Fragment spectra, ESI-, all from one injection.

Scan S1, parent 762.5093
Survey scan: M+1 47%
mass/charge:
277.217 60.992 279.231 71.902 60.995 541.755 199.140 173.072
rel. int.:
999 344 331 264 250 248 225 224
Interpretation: Likely formula C43H74NO8P ([M-H]-, ion C43H73NO8P-). Elutes at 478 s.

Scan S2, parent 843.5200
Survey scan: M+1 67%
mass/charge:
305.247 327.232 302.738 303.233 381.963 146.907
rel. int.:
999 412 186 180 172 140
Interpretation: Ion formula C48H76O10P-; adduct and structure open. Elutes at 468 s.

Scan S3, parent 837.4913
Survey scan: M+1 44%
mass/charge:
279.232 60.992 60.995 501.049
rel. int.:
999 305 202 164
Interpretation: Best ion formula, uncertain: C43H75NaO12P-. Elutes at 478 s.
Peak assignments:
  279.232: C16H32NaO2-

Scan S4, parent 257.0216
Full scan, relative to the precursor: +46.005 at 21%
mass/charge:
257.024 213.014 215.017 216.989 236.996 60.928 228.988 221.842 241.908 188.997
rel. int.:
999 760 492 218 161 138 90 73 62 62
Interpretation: Reads as nickel adduct ion (NiC6H16N2O3Cl-). This scan alone may not settle the call. Elutes at 469 s.

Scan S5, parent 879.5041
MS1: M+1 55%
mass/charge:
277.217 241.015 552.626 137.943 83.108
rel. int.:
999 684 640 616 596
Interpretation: Best ion formula, uncertain: C47H76O13P-. Some main peaks are unassigned, so the spectrum may be mixed. Elutes at 461 s.

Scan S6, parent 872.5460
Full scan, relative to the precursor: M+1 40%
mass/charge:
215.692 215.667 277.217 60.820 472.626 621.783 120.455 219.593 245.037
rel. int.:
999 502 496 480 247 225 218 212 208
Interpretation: Ion formula C49H79NO10P-; adduct and structure open. This scan alone may not settle the call. Some main peaks are unassigned, so the spectrum may be mixed. Elutes at 481 s.

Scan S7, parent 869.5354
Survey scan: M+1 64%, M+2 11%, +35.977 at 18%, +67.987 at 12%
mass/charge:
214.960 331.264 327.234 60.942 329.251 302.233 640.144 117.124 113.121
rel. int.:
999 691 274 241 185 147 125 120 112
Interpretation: Best ion formula, uncertain: C50H78O10P-. Likely class: Glycerophospholipids. Elutes at 487 s.
Peak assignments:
  214.960: C3H4O9P-
  327.234: C22H31O2-
  329.251: C22H33O2-
  331.264: C22H35O2-

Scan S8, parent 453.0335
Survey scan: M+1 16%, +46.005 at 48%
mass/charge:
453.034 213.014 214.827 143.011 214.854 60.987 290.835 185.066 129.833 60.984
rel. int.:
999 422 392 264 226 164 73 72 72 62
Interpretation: Reads as inorganic or metal-containing ion. Elutes at 485 s.

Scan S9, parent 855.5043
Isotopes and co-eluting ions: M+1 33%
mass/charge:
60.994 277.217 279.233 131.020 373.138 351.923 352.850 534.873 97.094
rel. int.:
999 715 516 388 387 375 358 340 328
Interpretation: Likely the lipid PI 36:5 (C45H77O13P, [M-H]-). Elutes at 467 s.

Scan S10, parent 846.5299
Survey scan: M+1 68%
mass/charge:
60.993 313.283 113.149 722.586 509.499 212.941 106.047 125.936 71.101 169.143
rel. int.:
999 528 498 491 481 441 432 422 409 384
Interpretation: Tentatively the lipid PE 40:8 (C45H74NO8P, [M+CH3COO]-). Some main peaks are unassigned, so the spectrum may be mixed. Elutes at 479 s.

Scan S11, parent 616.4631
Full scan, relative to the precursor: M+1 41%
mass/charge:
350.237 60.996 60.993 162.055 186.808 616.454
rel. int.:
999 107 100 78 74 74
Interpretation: Best ion formula, uncertain: C34H66NO6S-. This scan alone may not settle the call. Elutes at 485 s.
Peak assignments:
  60.993: CHO3-
  350.237: C17H36NO4S-

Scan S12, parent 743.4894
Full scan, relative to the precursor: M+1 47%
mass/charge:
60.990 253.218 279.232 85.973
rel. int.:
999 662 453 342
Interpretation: Best ion formula, uncertain: C40H72O10P-. Some main peaks are unassigned, so the spectrum may be mixed. Elutes at 467 s.

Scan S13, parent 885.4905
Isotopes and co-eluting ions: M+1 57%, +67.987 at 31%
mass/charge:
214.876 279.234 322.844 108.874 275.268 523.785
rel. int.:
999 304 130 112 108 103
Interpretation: Ion formula C47H75NaO12P-; adduct and structure open. Another ion of the same compound would help confirm this. Some main peaks are unassigned, so the spectrum may be mixed. Elutes at 462 s.

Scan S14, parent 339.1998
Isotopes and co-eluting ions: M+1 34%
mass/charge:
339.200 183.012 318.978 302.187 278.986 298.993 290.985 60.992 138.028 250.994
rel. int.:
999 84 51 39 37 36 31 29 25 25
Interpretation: Likely formula C19H32O3S ([M-H]-, ion C19H31O3S-). Elutes at 474 s.

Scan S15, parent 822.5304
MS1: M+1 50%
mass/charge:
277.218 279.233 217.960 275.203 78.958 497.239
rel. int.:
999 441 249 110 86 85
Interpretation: Likely the lipid PC 36:6 (C44H76NO8P, [M+HCOO]-). Elutes at 481 s.
Peak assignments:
  275.203: C18H27O2-
  277.218: C18H29O2-
  279.233: C18H31O2-

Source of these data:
Organism or sample type: Mus musculus
Acquired on: Thermo Q Exactive HF-X Orbitrap
Preparation in this study: Flash-frozen liver crushed, extracted with water/methanol/MTBE with EquiSplash internal standard, reconstituted in IPA; RP C18 BEH LC, positive/negative switching, top 5 DDA on Q Exactive.
Sample metadata: strain: C57BL/6J; method: reversed phase C18 lipidomics, positive/negative switching; genotype: wild type; material: liver; extract: water/methanol/MTBE liquid-liquid partition
Study: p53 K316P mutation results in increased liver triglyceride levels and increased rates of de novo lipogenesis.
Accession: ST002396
